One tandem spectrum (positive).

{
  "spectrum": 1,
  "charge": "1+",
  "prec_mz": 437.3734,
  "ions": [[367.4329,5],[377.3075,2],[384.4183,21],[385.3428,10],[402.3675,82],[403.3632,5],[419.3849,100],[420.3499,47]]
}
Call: Composition C26H49N2O3+; not identified further. A better scan would help confirm this. Much of the strong signal is not assigned to this ion. Retention 5429 s. Energy setting: 35.

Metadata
Listed for the study as a whole: Petroselinum crispum, blank sample
Acquired on: LTQ-FT (Thermo Fisher Scientific)
This injection: organism: Petroselinum crispum; tissue: shoot; cultivar: Paramount
Project: LC-MS analysis of parsley
Accession: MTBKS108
